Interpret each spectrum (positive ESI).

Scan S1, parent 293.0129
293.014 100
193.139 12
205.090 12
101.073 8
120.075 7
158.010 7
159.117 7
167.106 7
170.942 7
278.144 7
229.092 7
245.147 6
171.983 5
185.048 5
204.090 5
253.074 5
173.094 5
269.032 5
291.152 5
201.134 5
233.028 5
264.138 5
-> Ion formula probably C9H10N4NaO2S2+. This scan alone may not settle the call. RT 2.6 min.

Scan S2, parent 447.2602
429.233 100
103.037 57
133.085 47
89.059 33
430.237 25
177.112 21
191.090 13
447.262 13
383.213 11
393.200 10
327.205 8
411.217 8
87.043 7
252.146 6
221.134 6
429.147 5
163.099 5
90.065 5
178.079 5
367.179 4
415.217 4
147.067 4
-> Fragments with one fitting formula: 89.059 C4H9O2+, 87.043 C4H7O2+. Often a marker: 89.059 (polyethylene glycol unit); isomers are possible. Formula: undetermined. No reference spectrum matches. RT 2.7 min.

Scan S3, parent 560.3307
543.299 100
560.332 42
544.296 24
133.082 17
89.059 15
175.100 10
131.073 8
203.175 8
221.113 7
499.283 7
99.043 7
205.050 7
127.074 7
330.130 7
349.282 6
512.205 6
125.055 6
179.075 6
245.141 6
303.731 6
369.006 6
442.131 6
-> Ion formula probably C24H50NO13+. This scan alone may not settle the call. Estimated probability 0.82. RT 2.9 min.
Peak formulas, by exact mass: 560.332: precursor | 544.296: C23H46NO13+ | 543.299: C24H47O13+ | 127.074: C7H11O2+ | 99.043: C5H7O2+ | 89.059: C4H9O2+

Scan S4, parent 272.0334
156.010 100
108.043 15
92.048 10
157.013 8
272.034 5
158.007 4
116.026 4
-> Ion formula probably C9H11N4O2S2+. The selected precursor is its M+1 isotope peak. Estimated probability 0.53. RT 2.7 min.

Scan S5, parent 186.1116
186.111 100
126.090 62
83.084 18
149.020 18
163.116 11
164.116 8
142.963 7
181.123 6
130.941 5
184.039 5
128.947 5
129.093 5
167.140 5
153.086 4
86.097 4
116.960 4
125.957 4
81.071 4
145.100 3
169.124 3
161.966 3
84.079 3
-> Ion formula probably C9H16NO3+. Estimated probability 0.59. RT 2.8 min.
Peak formulas, by exact mass: 186.111: precursor | 126.090: C7H12NO+

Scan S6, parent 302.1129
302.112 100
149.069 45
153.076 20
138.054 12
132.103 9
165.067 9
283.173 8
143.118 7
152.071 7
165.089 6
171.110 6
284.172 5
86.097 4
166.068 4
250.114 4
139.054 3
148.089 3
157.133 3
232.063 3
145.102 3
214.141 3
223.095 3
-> Ion formula probably C15H16N3O4+. This scan alone may not settle the call. RT 2.8 min.

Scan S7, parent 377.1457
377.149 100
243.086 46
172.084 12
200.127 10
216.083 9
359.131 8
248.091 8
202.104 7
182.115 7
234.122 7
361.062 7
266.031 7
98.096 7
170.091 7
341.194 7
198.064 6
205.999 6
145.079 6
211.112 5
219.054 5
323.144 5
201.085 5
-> Fragments with one fitting formula: 170.091 C7H12N3O2+, 98.096 C6H12N+. Formula: undetermined. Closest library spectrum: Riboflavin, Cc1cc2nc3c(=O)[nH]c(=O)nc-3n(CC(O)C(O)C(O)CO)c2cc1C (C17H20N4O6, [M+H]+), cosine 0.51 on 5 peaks; too weak to name it. RT 2.6 min.

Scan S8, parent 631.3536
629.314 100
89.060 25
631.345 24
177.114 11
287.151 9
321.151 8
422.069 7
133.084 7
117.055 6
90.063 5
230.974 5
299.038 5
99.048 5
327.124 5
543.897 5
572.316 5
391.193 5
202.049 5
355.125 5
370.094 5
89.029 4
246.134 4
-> Ion formula probably C28H55O15+. This scan alone may not settle the call. Some main peaks are unassigned, so the spectrum may be mixed. RT 3.0 min.

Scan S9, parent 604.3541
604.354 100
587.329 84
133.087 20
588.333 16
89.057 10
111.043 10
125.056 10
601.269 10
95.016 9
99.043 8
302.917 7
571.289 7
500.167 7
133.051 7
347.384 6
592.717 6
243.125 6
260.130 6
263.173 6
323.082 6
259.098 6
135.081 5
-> Ion formula probably C26H54NO14+. This scan alone may not settle the call. RT 2.9 min.

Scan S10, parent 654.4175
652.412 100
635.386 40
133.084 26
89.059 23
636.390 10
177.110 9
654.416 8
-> Tentatively HO-PEG14-OH, OCCOCCOCCOCCOCCOCCOCCOCCOCCOCCOCCOCCOCCOCCO (C28H58O15, [M+NH4]+). The selected precursor is its M+2 isotope peak. Estimated probability 0.68. RT 3.1 min.

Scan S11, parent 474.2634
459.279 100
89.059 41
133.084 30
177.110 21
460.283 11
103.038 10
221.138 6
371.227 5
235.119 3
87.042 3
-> Fragments with one fitting formula: 103.038 C4H7O3+, 89.059 C4H9O2+. Often a marker: 89.059 (polyethylene glycol unit); isomers are possible. Formula: undetermined. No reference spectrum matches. RT 2.8 min.

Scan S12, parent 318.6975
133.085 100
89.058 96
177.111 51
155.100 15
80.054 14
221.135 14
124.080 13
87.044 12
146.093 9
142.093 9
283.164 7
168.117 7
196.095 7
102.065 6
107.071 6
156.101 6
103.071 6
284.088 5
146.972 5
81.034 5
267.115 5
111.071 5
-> Fragments with one fitting formula: 107.071 C4H11O3+, 102.065 C3H8N3O+, 87.044 C4H7O2+, 81.034 C5H5O+. Formula: undetermined. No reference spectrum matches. RT 3.1 min.

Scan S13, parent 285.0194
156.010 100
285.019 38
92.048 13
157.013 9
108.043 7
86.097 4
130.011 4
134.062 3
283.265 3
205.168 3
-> Likely Sulfachloropyridazine, Nc1ccc(S(=O)(=O)Nc2ccc(Cl)nn2)cc1 (C10H9ClN4O2S, [M+H]+). Class: Benzene and substituted derivatives. Estimated probability 0.73. RT 2.9 min.
Peak formulas, by exact mass: 285.019: precursor | 156.010: C6H6NO2S+ | 108.043: C6H6NO+ | 92.048: C6H6N+
Ranked candidates for C10H9ClN4O2S [M+H]+: Sulfachloropyridazine, Nc1ccc(S(=O)(=O)Nc2ccc(Cl)nn2)cc1, p=0.73 | Sulfaclozine, Nc1ccc(S(=O)(=O)Nc2cncc(Cl)n2)cc1, p=0.09 | something else, p=0.18

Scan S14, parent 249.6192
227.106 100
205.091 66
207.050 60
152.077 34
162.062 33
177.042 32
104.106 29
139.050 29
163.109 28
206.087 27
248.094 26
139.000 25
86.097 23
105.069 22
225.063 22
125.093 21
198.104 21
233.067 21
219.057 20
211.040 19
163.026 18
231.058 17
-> Formula: undetermined. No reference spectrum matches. RT 2.8 min.

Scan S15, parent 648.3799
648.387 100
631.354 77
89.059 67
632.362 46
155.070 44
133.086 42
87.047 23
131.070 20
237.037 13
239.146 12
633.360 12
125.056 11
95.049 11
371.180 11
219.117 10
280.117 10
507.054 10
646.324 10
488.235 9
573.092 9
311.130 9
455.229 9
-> Fragments with one fitting formula: 155.070 C8H11O3+, 133.086 C6H13O3+, 131.070 C6H11O3+, 95.049 C6H7O+, 89.059 C4H9O2+. Often a marker: 133.086 (polyethylene glycol unit), 89.059 (polyethylene glycol unit); isomers are possible. Formula candidates: C32H55N3NaO9+ 0.13. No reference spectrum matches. RT 3.0 min.

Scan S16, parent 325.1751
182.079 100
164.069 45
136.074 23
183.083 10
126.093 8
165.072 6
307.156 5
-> C16H25N2O5+; most likely C16H24N2O5 as [M+H]+. No structure assigned. This scan alone may not settle the call. Estimated probability 0.75. RT 2.9 min.
Peak formulas, by exact mass: 182.079: C9H12NO3+ | 164.069: C9H10NO2+

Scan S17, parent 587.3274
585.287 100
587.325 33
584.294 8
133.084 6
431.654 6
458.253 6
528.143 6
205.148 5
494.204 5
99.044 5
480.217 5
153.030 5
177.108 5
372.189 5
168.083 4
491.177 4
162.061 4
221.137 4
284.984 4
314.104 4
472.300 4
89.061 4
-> Ion formula probably C26H51O14+. This scan alone may not settle the call. Some main peaks are unassigned, so the spectrum may be mixed. RT 3.0 min.

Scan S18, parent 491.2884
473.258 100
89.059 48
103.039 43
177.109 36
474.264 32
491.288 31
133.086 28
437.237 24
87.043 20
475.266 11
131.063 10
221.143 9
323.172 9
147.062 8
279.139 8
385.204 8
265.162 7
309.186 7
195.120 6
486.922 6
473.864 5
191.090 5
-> Ion formula probably C28H44O5P+. The call may need more than this one scan. RT 2.8 min.

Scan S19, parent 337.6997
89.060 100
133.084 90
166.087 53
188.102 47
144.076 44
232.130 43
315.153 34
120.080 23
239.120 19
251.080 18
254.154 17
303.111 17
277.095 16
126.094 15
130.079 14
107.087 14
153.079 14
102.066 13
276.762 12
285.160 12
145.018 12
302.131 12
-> Fragments with one fitting formula: 120.080 C8H10N+, 89.060 C4H9O2+. Often a marker: 120.080 (phenylalanine immonium), 89.060 (polyethylene glycol unit); isomers are possible. Formula: undetermined. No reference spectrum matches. RT 3.1 min.

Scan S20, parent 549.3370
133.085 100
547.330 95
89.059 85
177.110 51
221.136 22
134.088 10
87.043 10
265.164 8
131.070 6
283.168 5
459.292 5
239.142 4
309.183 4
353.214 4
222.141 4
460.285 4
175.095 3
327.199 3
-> Fragments with one fitting formula: 131.070 C6H11O3+, 89.059 C4H9O2+, 87.043 C4H7O2+. Often a marker: 89.059 (polyethylene glycol unit); isomers are possible. Formula: undetermined. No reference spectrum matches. RT 3.0 min.

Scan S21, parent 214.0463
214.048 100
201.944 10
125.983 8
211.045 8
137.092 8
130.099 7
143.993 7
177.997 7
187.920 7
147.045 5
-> The ion is C10H9NNaO3+. Another ion of the same compound would help confirm this. RT 2.6 min.

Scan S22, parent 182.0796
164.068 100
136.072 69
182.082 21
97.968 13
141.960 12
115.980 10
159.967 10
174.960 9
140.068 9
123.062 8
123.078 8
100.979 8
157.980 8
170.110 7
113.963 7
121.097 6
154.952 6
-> Mass differences fit H2O to 164.068, CH2O2 to 136.072. Formula candidates: C7H13NNaO3+ 0.10. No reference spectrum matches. RT 3.1 min.

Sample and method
Organism or sample type: Homo sapiens
MS platform: maXis impact HD
Sample: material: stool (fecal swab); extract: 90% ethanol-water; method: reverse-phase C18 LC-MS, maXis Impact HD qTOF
Data set: American Gut Phase 1 - Metabolomics
Keywords: human, stool, fecal, metabolome
Accession: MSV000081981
